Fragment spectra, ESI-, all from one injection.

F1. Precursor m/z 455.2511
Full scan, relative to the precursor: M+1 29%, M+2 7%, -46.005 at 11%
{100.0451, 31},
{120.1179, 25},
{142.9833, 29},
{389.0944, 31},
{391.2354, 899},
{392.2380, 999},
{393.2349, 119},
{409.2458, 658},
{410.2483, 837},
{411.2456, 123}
Neutral losses: CH2O2 to 409.2458, CH2O2 + H2O to 391.2354. Eluted at 7.0 min. CE 30.

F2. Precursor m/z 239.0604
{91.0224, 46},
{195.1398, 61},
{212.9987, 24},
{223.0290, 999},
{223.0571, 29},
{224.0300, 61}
Formula candidates: C8H15O6S- 0.43. Eluted at 7.0 min. CE 30.

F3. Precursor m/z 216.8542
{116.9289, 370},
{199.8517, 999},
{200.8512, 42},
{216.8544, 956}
Likely inorganic or metal-containing ion. Eluted at 7.0 min. CE 30.

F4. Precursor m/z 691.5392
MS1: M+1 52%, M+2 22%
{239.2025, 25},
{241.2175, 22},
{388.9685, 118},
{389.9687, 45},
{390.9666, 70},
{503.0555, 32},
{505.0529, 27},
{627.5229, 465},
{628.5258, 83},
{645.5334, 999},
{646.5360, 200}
Likely inorganic or metal-containing ion. Eluted at 7.0 min. CE 30.

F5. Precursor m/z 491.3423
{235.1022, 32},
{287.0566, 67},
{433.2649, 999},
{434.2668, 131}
Formula candidates: C26H51O6S- 0.26. The spectrum may be mixed. Eluted at 7.0 min. CE 30.

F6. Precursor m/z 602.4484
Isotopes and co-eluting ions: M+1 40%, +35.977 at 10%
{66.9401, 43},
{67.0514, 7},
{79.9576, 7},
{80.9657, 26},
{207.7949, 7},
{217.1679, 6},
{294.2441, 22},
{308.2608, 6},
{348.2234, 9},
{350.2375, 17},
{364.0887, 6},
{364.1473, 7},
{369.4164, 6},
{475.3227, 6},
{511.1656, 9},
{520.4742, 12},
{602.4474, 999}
Ion C33H64NO6S-, likely [M-H]- of C33H65NO6S; structure open. This scan alone may not settle the call. Eluted at 7.0 min. CE 30.
Structure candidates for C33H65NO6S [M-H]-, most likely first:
  CCCCCCCCC=CCCCCC(O)C(=O)NC(CS(=O)(=O)O)C(O)CCCCCCCCCCCCCC, p=28%
  something else, p=72%

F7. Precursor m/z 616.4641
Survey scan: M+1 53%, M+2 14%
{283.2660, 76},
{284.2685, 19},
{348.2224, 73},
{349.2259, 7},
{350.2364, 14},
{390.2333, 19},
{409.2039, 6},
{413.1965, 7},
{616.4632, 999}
Main product ions: 390.2333 C19H36NO5S-, 350.2364 C17H36NO4S-, 348.2224 C17H34NO4S-, 283.2660 C18H35O2-. Ion C34H66NO6S-, likely [M-H]- of C34H67NO6S; structure open. Likely class: Fatty Acyls. Eluted at 7.0 min. CE 30.
Structure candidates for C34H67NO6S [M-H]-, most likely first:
  Flavocristamide A, CC(C)CCCCCCCCCC=CC(O)C(CS(=O)(=O)O)NC(=O)CC(O)CCCCCCCCCCCC(C)C, p=49%
  CCCCCCCCCCCCC=CC(O)C(CS(=O)(=O)O)NC(=O)C(O)CCCCCCCCCCCCCCC, p=8%
  something else, p=43%

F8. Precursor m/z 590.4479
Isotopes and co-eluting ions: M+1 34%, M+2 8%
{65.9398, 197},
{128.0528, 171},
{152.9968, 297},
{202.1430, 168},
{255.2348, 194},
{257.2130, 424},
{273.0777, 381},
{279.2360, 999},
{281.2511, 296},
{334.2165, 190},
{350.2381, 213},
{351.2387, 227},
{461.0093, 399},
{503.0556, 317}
Ion formula C32H64NO6S-; adduct and structure open. This scan alone may not settle the call. Some main peaks are unassigned, so the spectrum may be mixed. Eluted at 7.0 min. CE 30.

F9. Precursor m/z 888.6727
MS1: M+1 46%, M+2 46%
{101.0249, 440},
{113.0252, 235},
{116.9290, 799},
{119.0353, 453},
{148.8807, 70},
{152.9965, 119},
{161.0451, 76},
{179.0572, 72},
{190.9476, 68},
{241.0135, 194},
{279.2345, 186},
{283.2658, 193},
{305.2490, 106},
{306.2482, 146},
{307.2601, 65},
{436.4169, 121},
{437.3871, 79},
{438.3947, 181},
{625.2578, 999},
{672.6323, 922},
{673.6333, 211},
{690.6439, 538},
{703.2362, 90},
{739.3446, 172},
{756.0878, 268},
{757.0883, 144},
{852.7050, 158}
Assigned ions: 690.6439 C44H84NO4-, 672.6323 C44H82NO3-, 119.0353 C4H7O4-. Tentative composition C50H95ClNO9-. Eluted at 7.0 min. CE 30.

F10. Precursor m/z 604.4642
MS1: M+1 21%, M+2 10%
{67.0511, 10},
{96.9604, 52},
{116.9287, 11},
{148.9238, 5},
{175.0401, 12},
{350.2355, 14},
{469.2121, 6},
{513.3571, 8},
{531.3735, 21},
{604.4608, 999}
Ion C33H66NO6S-, likely [M-H]- of C33H67NO6S; structure open. This scan alone may not settle the call. Eluted at 7.0 min. CE 30.

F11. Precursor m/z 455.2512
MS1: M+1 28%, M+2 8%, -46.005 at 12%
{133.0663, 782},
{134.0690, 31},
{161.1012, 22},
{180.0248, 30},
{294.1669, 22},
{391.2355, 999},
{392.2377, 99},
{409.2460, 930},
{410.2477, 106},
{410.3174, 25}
Neutral losses: CH2O2 to 409.2460, CH2O2 + H2O to 391.2355. Formula candidates: C23H40N2O3PS- 0.15. Eluted at 7.0 min. CE 30.

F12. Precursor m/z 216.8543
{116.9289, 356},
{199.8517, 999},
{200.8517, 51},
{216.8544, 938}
Likely inorganic or metal-containing ion. Eluted at 7.1 min. CE 30.

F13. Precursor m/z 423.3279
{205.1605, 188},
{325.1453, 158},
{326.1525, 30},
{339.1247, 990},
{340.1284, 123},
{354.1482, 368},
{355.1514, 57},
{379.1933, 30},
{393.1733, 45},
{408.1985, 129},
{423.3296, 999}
Ion formula C29H43O2-; adduct and structure open. This scan alone may not settle the call. The spectrum may be mixed. Eluted at 7.1 min. CE 30.

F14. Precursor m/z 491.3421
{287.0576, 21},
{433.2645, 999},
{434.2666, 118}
Formula candidates: C26H51O6S- 0.27. The spectrum may be mixed. Eluted at 7.1 min. CE 30.

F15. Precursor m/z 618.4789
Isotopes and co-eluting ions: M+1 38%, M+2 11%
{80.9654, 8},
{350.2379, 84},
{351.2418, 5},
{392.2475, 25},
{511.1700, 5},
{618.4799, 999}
Fragments: 392.2475 C19H38NO5S-, 350.2379 C17H36NO4S-, 80.9654 HO3S-. Ion C34H68NO6S-, likely [M-H]- of C34H69NO6S; structure open. Likely class: Fatty Acyls. Eluted at 7.1 min. CE 30.
Structure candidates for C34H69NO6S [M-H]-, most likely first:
  Sulfobacin A, CC(C)CCCCCCCCCCCC(O)CC(=O)NC(CS(=O)(=O)O)C(O)CCCCCCCCCCCC(C)C, p=49%
  something else, p=51%

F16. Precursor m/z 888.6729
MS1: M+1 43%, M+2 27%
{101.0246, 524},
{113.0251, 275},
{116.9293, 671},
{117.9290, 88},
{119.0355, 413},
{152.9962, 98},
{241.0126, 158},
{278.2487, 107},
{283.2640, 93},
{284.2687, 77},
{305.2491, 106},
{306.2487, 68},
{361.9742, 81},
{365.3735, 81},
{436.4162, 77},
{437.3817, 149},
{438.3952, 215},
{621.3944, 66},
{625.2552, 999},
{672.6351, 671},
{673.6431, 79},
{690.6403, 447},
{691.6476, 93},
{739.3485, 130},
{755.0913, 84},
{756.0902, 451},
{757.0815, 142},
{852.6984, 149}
Neutral losses: HCl to 852.6984. Main product ions: 690.6403 C44H84NO4-, 101.0246 C4H5O3-. Tentative composition C50H95ClNO9-. Eluted at 7.1 min. CE 30.

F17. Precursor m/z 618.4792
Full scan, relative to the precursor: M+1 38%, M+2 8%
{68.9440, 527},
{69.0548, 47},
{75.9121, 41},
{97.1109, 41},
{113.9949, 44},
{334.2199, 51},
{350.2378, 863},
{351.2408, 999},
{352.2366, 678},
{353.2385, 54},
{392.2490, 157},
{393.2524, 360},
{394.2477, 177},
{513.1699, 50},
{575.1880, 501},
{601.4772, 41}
Fragments: 392.2490 C19H38NO5S-, 350.2378 C17H36NO4S-. Ion C34H68NO6S-, likely [M-H]- of C34H69NO6S; structure open. Some main peaks are unassigned, so the spectrum may be mixed. Eluted at 7.1 min. CE 30.

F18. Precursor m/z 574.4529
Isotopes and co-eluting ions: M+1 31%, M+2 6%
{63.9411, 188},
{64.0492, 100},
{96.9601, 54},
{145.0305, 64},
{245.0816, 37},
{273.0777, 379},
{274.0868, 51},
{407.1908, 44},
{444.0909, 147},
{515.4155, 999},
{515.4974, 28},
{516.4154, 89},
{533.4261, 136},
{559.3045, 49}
Fragments: 533.4261 C30H61O5S-, 515.4155 C30H59O4S-, 145.0305 C9H5O2-, 96.9601 HO4S-. Tentative composition C32H64NO5S-. Eluted at 7.1 min. CE 30.

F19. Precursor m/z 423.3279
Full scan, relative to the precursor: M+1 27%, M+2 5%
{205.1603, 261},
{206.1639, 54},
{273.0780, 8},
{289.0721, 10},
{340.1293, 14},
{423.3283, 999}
Ion C29H43O2-, likely [M-H]- of C29H44O2; structure open. Likely class: Benzene and substituted derivatives. This scan alone may not settle the call. Eluted at 7.1 min. CE 30.
Structure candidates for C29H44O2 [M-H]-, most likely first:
  Antioxidant 702, CC(C)(C)c1cc(Cc2cc(C(C)(C)C)c(O)c(C(C)(C)C)c2)cc(C(C)(C)C)c1O, p=30%
  CCCCCCCc1cc(C)cc(Cc2cc(C)cc(CCCCCCC)c2O)c1O, p=9%
  CC(C)CCCCCc1ccc(O)c(Cc2cc(CCCCCC(C)C)ccc2O)c1, p=6%
  CCCCc1cc(Cc2cc(CCCC)cc(C(C)(C)C)c2O)c(O)c(C(C)(C)C)c1, p=4%
  2-[(2-hydroxy-5-octylphenyl)methyl]-4-octylphenol, CCCCCCCCc1ccc(O)c(Cc2cc(CCCCCCCC)ccc2O)c1, p=3%
  something else, p=48%

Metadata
Organism or sample type: Chryseobacterium timonianum
Acquired on: Thermo Orbitrap Exploris 120
Preparation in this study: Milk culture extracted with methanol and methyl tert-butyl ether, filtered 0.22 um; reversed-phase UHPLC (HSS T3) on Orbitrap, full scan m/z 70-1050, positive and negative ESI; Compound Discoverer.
Sample metadata: group: psychrophile; method: negative ion mode; treatment: psychrophilic isolate inoculated, 6.5 C for 10 days; material: sterilized milk culture; strain: isolate C5
Data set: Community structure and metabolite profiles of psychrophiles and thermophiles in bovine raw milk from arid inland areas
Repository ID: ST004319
